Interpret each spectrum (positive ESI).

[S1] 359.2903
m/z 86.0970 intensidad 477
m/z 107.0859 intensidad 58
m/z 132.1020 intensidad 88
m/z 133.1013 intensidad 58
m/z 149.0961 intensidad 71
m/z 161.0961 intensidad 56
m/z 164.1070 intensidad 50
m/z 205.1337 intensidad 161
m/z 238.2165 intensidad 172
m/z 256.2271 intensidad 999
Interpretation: Formula candidates: C19H39N2O4+ (93% of fragment height). Top candidate: [M+H]+ of C19H38N2O4. Assuming C19H39N2O4+: fragments: 256.2271 C15H30NO2+, 238.2165 C15H28NO+, 164.1070 C10H14NO+, 161.0961 C11H13O+, 149.0961 C10H13O+, 132.1020 C6H14NO2+, 107.0859 C8H11+, 86.0970 C5H12N+. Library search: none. Retention time: 332 s.

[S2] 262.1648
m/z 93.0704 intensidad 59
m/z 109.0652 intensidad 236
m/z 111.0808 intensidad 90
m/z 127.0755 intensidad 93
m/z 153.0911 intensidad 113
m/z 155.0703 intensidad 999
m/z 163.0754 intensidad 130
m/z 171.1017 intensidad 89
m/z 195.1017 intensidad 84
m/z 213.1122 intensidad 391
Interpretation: Likely formula C12H20O5 ([M+NH4]+, ion C12H24NO5+). Some main peaks are unassigned, so the spectrum may be mixed. Retention time: 384 s.

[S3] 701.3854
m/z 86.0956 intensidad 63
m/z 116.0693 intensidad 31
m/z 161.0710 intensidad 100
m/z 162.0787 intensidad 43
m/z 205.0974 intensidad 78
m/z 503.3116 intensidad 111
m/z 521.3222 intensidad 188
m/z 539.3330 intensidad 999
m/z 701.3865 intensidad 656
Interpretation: Neutral losses: C6H10O5 to 539.3330, C6H12O6 to 521.3222. No formula scored well. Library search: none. Retention time: 406 s.

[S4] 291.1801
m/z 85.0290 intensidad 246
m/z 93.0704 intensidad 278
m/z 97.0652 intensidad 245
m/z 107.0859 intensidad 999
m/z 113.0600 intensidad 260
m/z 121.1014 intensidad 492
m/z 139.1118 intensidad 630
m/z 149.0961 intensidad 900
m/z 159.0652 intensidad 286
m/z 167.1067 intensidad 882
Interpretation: Likely formula C14H26O6 ([M+H]+, ion C14H27O6+). Confidence 0.88. Retention time: 336 s.
Fragment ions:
m/z 85.0290 C4H5O2+
m/z 93.0704 C7H9+
m/z 97.0652 C6H9O+
m/z 107.0859 C8H11+
m/z 113.0600 C6H9O2+
m/z 139.1118 C9H15O+
m/z 149.0961 C10H13O+
m/z 159.0652 C7H11O4+

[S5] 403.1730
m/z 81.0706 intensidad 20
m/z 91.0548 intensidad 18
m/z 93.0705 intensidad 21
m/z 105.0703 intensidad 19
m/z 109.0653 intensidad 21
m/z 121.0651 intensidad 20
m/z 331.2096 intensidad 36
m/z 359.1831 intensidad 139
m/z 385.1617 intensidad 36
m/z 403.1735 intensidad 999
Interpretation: Neutral losses: CO2 to 359.1831. Fragments with one fitting formula: 121.0651 C8H9O+, 109.0653 C7H9O+, 105.0703 C8H9+, 93.0705 C7H9+, 91.0548 C7H7+, 81.0706 C6H9+. No formula scored well. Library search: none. Retention time: 396 s.

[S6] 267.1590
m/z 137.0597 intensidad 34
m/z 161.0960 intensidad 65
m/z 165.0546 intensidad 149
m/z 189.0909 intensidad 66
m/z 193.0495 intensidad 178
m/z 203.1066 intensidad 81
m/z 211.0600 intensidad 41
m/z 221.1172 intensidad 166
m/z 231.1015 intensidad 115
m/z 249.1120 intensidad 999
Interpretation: Composition C15H23O4+; not identified further. Some main peaks are unassigned, so the spectrum may be mixed. Retention time: 352 s.

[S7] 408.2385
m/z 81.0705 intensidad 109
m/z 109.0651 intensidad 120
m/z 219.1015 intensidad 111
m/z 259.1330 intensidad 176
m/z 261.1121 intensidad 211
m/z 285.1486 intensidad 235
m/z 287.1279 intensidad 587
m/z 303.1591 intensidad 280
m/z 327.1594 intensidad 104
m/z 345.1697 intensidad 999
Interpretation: Formula candidates: C22H34NO6+ (84% of fragment height). Assuming C22H34NO6+: fragment formulas: 345.1697 C20H25O5+, 327.1594 C20H23O4+, 303.1591 C18H23O4+, 261.1121 C15H17O4+, 259.1330 C16H19O3+, 219.1015 C13H15O3+, 109.0651 C7H9O+, 81.0705 C6H9+. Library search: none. Retention time: 415 s.

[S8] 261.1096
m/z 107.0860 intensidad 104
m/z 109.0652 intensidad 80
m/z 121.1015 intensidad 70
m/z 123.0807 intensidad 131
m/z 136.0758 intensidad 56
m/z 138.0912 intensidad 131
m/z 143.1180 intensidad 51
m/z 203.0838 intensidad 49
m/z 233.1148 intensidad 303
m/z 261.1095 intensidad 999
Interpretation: Neutral losses: CO to 233.1148. Formula candidates: C11H13N6O2+ (83% of fragment height). Assuming C11H13N6O2+: fragment formulas: 233.1148 C10H13N6O+, 138.0912 C8H12NO+, 136.0758 C8H10NO+, 109.0652 C7H9O+. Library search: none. Retention time: 361 s.

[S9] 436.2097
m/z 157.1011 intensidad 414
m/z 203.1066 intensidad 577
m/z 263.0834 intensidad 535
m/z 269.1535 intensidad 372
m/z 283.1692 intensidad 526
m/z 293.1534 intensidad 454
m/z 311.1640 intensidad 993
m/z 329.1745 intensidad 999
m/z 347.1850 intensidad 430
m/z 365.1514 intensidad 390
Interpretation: Likely calcium adduct ion: CaC17H36N2O8+. Confidence 0.63. Retention time: 355 s.

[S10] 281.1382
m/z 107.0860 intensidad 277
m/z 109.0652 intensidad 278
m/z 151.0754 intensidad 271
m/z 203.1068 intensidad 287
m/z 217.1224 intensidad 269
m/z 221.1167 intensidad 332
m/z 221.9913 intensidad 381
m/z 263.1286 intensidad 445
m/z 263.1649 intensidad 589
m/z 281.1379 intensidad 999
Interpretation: Likely formula C15H20O5 ([M+H]+, ion C15H21O5+). Confidence 0.84. Retention time: 340 s.
Fragment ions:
m/z 107.0860 C8H11+
m/z 109.0652 C7H9O+
m/z 151.0754 C9H11O2+
m/z 203.1068 C13H15O2+
m/z 217.1224 C14H17O2+
m/z 221.1167 C13H17O3+
m/z 263.1286 C15H19O4+
m/z 281.1379 C15H21O5+ (precursor)

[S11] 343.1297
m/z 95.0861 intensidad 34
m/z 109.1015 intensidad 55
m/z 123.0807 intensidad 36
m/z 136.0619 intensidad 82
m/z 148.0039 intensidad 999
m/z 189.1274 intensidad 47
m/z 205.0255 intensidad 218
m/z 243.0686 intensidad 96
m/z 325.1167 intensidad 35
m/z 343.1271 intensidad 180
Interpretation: Best ion formula, uncertain: C13H24N2NaO5S+. Confidence 0.59. Retention time: 350 s.
Fragment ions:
m/z 109.1015 C8H13+
m/z 205.0255 C4H10N2NaO4S+
m/z 243.0686 C11H15O4S+
m/z 343.1271 C13H24N2NaO5S+ (precursor)
Chance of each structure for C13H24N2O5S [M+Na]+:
CCCCCCC=CC(=O)NCC(=O)NCCS(=O)(=O)O (in silico), p=0.11
not listed, p=0.89

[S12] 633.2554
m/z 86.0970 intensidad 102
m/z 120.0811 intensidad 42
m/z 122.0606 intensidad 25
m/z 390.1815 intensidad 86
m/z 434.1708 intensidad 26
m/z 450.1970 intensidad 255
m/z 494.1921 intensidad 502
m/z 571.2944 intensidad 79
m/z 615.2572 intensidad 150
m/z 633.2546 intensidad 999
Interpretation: Best ion formula, uncertain: C33H37N4O9+. Confidence 0.79. Retention time: 371 s.
Fragment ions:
m/z 86.0970 C5H12N+
m/z 120.0811 C8H10N+
m/z 122.0606 C7H8NO+
m/z 390.1815 C23H24N3O3+
m/z 434.1708 C24H24N3O5+
m/z 450.1970 C32H24N3+
m/z 494.1921 C26H28N3O7+
m/z 633.2546 C33H37N4O9+ (precursor)

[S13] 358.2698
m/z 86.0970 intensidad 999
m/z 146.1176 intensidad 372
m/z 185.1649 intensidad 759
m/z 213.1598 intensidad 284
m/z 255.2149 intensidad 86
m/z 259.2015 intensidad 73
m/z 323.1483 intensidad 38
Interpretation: [M+H]+ of C18H35N3O4; a weak lead is Leu-Leu-Ile, CCC(C)C(NC(=O)C(CC(C)C)NC(=O)C(N)CC(C)C)C(=O)O or something close to it. Class: Polypeptides. Confidence 0.51. Retention time: 348 s.
Fragment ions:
m/z 86.0970 C5H12N+
m/z 146.1176 C7H16NO2+
m/z 185.1649 C10H21N2O+
m/z 213.1598 C11H21N2O2+
m/z 259.2015 C13H27N2O3+

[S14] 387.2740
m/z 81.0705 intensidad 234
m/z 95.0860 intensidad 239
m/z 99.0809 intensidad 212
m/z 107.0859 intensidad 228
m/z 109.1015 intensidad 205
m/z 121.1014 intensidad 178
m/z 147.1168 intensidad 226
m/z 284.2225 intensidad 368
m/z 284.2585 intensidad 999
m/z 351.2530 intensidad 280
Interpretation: Likely formula C21H38O6 ([M+H]+, ion C21H39O6+). Confidence 0.81. Retention time: 405 s.
Fragment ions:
m/z 81.0705 C6H9+
m/z 95.0860 C7H11+
m/z 99.0809 C6H11O+
m/z 107.0859 C8H11+
m/z 109.1015 C8H13+
m/z 147.1168 C11H15+
m/z 351.2530 C21H35O4+

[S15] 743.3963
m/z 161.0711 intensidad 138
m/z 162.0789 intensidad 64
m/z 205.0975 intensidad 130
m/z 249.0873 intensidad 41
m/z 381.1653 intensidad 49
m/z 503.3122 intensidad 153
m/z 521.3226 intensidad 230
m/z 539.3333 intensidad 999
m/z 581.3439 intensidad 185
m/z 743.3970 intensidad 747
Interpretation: Neutral losses: C6H10O5 to 581.3439. Formula candidates: C36H59N2O14+ (97% of fragment height). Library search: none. Retention time: 420 s.

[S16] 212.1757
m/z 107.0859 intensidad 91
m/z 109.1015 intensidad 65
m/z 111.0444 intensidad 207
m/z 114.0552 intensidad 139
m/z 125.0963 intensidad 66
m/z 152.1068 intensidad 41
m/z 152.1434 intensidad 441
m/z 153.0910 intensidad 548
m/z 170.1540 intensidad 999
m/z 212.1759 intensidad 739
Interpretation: Best ion formula, uncertain: C11H22N3O+. Confidence 0.69. Retention time: 332 s.
Fragment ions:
m/z 107.0859 C8H11+
m/z 109.1015 C8H13+
m/z 125.0963 C8H13O+
m/z 152.1068 C9H14NO+
m/z 152.1434 C10H18N+
m/z 170.1540 C10H20NO+
m/z 212.1759 C11H22N3O+ (precursor)

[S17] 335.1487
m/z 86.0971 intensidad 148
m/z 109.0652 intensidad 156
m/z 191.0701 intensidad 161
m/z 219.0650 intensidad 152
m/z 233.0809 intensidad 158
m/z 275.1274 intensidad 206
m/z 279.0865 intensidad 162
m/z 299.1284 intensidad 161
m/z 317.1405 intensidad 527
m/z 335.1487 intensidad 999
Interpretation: Neutral losses: 2 H2O to 299.1284, C4H8 to 279.0865, C2H4O2 to 275.1274. Fragments with one fitting formula: 109.0652 C7H9O+, 86.0971 C5H12N+. Often a marker: 86.0971 (leucine or isoleucine immonium); isomers are possible. No formula scored well. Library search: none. Retention time: 339 s.

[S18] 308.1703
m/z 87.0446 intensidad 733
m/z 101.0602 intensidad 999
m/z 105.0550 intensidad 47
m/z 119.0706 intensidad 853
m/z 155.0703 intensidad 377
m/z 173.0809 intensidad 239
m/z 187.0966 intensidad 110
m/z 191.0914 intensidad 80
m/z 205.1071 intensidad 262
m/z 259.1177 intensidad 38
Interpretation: Tentatively COC(=O)CC(C)OC(=O)CC(C)OC(=O)CC(C)O (C13H22O7, [M+NH4]+). Class: Carboxylic acids and derivatives. Confidence 0.51. Retention time: 369 s.
Fragment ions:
m/z 87.0446 C4H7O2+
m/z 101.0602 C5H9O2+
m/z 105.0550 C4H9O3+
m/z 119.0706 C5H11O3+
m/z 155.0703 C8H11O3+
m/z 173.0809 C8H13O4+
m/z 187.0966 C9H15O4+
m/z 191.0914 C8H15O5+
m/z 205.1071 C9H17O5+
Chance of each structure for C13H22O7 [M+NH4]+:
COC(=O)CC(C)OC(=O)CC(C)OC(=O)CC(C)O, p=0.51
not listed, p=0.49

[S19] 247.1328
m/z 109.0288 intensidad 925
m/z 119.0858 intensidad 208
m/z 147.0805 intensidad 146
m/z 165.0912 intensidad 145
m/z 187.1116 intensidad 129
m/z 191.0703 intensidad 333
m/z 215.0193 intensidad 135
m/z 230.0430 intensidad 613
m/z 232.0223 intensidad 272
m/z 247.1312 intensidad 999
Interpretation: Neutral losses: C4H8 to 191.0703, C2H4O2 to 187.1116. Fragments with one fitting formula: 119.0858 C9H11+, 109.0288 C6H5O2+. No formula scored well. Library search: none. Retention time: 389 s.

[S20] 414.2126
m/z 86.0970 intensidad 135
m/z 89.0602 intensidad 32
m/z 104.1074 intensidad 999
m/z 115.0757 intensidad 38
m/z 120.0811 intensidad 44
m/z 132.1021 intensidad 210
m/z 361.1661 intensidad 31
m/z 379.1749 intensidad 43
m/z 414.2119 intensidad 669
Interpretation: Best ion formula, uncertain: C20H32NO8+. This ion alone may not settle the call. Confidence 0.65. Retention time: 330 s.
Fragment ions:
m/z 86.0970 C5H12N+
m/z 104.1074 C5H14NO+
m/z 120.0811 C8H10N+
m/z 132.1021 C6H14NO2+
m/z 379.1749 C20H27O7+
m/z 414.2119 C20H32NO8+ (precursor)

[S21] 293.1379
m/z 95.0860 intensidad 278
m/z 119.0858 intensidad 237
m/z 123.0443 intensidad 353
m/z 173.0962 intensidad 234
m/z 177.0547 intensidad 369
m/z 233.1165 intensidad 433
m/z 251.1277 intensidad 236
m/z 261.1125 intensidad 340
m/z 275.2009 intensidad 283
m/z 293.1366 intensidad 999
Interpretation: Neutral losses: CH4O to 261.1125, C2H2O to 251.1277, C2H4O2 to 233.1165. Fragments with one fitting formula: 123.0443 C7H7O2+, 119.0858 C9H11+, 95.0860 C7H11+. No formula scored well. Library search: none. Retention time: 412 s.

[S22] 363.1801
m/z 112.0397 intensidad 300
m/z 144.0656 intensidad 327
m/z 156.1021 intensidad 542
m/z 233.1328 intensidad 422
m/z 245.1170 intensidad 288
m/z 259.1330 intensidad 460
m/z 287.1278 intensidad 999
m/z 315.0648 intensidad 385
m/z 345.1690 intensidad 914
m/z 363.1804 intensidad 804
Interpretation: Likely formula C20H26O6 ([M+H]+, ion C20H27O6+). Confidence 0.75. Retention time: 382 s.
Fragment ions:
m/z 233.1328 C18H17+
m/z 245.1170 C15H17O3+
m/z 259.1330 C16H19O3+
m/z 287.1278 C17H19O4+
m/z 345.1690 C20H25O5+
m/z 363.1804 C20H27O6+ (precursor)

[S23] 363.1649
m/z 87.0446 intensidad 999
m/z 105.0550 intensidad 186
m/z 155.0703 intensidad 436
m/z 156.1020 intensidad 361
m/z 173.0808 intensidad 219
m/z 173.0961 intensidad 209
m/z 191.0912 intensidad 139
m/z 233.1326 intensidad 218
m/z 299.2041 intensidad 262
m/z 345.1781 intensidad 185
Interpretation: [M+H]+ of C16H26O9, probably CC(O)CC(=O)OC(C)CC(=O)OC(C)CC(=O)OC(C)CC(=O)O. Class: Carboxylic acids and derivatives. Confidence 0.71. Retention time: 366 s.
Fragment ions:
m/z 87.0446 C4H7O2+
m/z 105.0550 C4H9O3+
m/z 155.0703 C8H11O3+
m/z 173.0808 C8H13O4+
m/z 173.0961 C12H13O+
m/z 191.0912 C8H15O5+
Chance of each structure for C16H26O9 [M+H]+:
CC(O)CC(=O)OC(C)CC(=O)OC(C)CC(=O)OC(C)CC(=O)O, p=0.71
not listed, p=0.29

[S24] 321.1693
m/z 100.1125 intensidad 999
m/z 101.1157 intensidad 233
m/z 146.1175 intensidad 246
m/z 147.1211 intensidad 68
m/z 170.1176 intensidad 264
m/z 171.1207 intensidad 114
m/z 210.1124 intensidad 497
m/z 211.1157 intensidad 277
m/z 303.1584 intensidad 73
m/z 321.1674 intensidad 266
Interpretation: Composition C18H25O5+; not identified further. A better scan would help confirm this. Some main peaks are unassigned, so the spectrum may be mixed. Retention time: 416 s.

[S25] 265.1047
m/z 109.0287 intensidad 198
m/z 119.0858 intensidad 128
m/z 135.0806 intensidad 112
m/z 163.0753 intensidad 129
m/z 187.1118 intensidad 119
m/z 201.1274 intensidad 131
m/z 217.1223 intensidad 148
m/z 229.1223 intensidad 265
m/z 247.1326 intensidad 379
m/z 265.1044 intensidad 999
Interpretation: Composition C12H18NaO5+; not identified further. This ion alone may not settle the call. Confidence 0.97. Retention time: 342 s.
Fragment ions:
m/z 109.0287 C6H5O2+
m/z 119.0858 C9H11+
m/z 163.0753 C10H11O2+
m/z 265.1044 C12H18NaO5+ (precursor)

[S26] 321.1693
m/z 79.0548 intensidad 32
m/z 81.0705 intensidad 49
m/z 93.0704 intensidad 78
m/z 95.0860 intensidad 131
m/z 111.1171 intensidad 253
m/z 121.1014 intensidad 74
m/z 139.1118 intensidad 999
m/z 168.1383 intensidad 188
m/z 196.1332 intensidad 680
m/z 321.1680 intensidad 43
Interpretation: Best ion formula, uncertain: C18H25O5+. A better scan would help confirm this. Confidence 0.88. Retention time: 360 s.
Fragment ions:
m/z 81.0705 C6H9+
m/z 93.0704 C7H9+
m/z 95.0860 C7H11+
m/z 111.1171 C8H15+
m/z 139.1118 C9H15O+
m/z 321.1680 C18H25O5+ (precursor)

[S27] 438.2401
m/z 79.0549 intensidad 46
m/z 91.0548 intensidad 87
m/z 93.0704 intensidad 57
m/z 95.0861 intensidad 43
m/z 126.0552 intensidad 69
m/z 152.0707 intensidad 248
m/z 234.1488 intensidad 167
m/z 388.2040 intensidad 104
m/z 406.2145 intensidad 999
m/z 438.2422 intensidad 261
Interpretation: Neutral losses: CH4O to 406.2145. Fragments with one fitting formula: 152.0707 C8H10NO2+, 126.0552 C6H8NO2+, 93.0704 C7H9+, 91.0548 C7H7+. Formula candidates: C23H37NO5P+ (100% of fragment height). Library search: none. Retention time: 400 s.

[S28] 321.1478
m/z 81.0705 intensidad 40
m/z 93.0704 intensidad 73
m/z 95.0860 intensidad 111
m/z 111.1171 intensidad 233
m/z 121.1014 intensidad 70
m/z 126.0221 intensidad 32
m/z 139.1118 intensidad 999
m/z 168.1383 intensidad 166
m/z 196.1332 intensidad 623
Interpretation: Best ion formula, uncertain: C13H25N2O5S+. Confidence 0.70. Retention time: 358 s.
Fragment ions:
m/z 81.0705 C6H9+
m/z 93.0704 C7H9+
m/z 95.0860 C7H11+
m/z 111.1171 C8H15+
m/z 139.1118 C9H15O+
m/z 168.1383 C10H18NO+
m/z 196.1332 C11H18NO2+
Chance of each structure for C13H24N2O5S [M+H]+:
CCCCCCC=CC(=O)NCC(=O)NCCS(=O)(=O)O (in silico), p=0.14
not listed, p=0.86

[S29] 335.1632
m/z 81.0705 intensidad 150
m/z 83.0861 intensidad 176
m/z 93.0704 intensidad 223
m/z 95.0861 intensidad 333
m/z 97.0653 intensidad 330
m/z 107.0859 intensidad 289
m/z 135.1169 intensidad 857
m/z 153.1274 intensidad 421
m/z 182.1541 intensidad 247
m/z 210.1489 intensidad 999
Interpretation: Tentatively CCCCCCCC=CC(=O)NCC(=O)NCCS(=O)(=O)O (C14H26N2O5S, [M+H]+). A better scan would help confirm this. Confidence 0.57. Retention time: 400 s.
Fragment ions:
m/z 81.0705 C6H9+
m/z 83.0861 C6H11+
m/z 93.0704 C7H9+
m/z 95.0861 C7H11+
m/z 97.0653 C6H9O+
m/z 107.0859 C8H11+
m/z 135.1169 C10H15+
m/z 153.1274 C10H17O+
m/z 182.1541 C11H20NO+
m/z 210.1489 C12H20NO2+
Chance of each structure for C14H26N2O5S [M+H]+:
CCCCCCCC=CC(=O)NCC(=O)NCCS(=O)(=O)O, p=0.57
not listed, p=0.43

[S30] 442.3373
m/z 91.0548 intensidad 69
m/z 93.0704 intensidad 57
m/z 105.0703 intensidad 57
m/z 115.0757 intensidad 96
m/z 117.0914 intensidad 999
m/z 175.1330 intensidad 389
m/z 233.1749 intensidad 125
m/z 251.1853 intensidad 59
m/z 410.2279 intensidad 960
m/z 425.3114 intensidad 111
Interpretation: [M+NH4]+ of C21H44O8; a weak lead is PPG (7), CC(O)COC(C)COC(C)COC(C)COC(C)COC(C)COC(C)CO or something close to it. A better scan would help confirm this. Confidence 0.68. Retention time: 415 s.
Fragment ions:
m/z 91.0548 C7H7+
m/z 93.0704 C7H9+
m/z 105.0703 C8H9+
m/z 115.0757 C6H11O2+
m/z 117.0914 C6H13O2+
m/z 175.1330 C9H19O3+
m/z 233.1749 C12H25O4+
m/z 251.1853 C12H27O5+
m/z 425.3114 C21H45O8+
Chance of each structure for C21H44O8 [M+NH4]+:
PPG (7), CC(O)COC(C)COC(C)COC(C)COC(C)COC(C)COC(C)CO, p=0.20
CC(O)COCC(C)OCC(C)OCC(C)OCC(C)OCC(C)OCC(C)O, p=0.03
OCCCOCCCOCCCOCCCOCCCOCCCOCCCO, p=0.03
not listed, p=0.74

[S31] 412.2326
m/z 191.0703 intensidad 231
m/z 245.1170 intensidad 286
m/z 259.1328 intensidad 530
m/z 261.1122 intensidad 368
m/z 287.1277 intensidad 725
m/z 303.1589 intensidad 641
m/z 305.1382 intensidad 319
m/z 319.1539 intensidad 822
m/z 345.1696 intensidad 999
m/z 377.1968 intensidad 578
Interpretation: Likely formula C21H30O7 ([M+NH4]+, ion C21H34NO7+). Confidence 0.82. Retention time: 409 s.
Fragment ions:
m/z 191.0703 C11H11O3+
m/z 303.1589 C18H23O4+
m/z 319.1539 C18H23O5+
m/z 345.1696 C20H25O5+
m/z 377.1968 C21H29O6+

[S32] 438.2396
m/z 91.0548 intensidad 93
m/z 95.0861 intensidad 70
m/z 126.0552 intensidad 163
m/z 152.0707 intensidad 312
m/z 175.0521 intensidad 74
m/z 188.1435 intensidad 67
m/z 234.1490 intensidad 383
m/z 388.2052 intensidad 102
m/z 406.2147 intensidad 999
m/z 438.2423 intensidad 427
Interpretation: Neutral losses: CH4O to 406.2147. Fragments with one fitting formula: 152.0707 C8H10NO2+, 126.0552 C6H8NO2+, 95.0861 C7H11+, 91.0548 C7H7+. No formula scored well. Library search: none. Retention time: 376 s.

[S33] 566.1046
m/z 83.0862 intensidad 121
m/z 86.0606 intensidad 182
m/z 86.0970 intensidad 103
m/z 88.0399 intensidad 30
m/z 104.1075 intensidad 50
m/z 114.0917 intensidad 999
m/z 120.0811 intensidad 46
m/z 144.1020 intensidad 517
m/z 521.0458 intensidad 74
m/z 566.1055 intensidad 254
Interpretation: Fragments with one fitting formula: 144.1020 C7H14NO2+, 114.0917 C6H12NO+, 86.0970 C5H12N+, 86.0606 C4H8NO+, 83.0862 C6H11+. No formula scored well. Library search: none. Retention time: 388 s.

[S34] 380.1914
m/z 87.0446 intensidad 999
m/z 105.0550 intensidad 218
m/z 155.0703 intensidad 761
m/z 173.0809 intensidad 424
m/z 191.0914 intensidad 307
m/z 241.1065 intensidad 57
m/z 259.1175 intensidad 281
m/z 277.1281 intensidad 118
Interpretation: [M+NH4]+ of C16H26O9, probably CC(O)CC(=O)OC(C)CC(=O)OC(C)CC(=O)OC(C)CC(=O)O. Class: Carboxylic acids and derivatives. Confidence 0.71. Retention time: 367 s.
Fragment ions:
m/z 87.0446 C4H7O2+
m/z 105.0550 C4H9O3+
m/z 155.0703 C8H11O3+
m/z 173.0809 C8H13O4+
m/z 191.0914 C8H15O5+
m/z 259.1175 C12H19O6+
m/z 277.1281 C12H21O7+
Chance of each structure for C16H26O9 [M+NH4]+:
CC(O)CC(=O)OC(C)CC(=O)OC(C)CC(=O)OC(C)CC(=O)O, p=0.71
not listed, p=0.29

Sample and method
Source given for the study: environmental samples
Acquired on: Q Exactive
Preparation in this study: Seawater organic matter extracted (PPL solid phase extraction); LC-MS/MS on Q Exactive, positive mode, DDA versus IODA acquisition.
Material: seawater dissolved organic matter
Method: DDA acquisition, positive mode
Title: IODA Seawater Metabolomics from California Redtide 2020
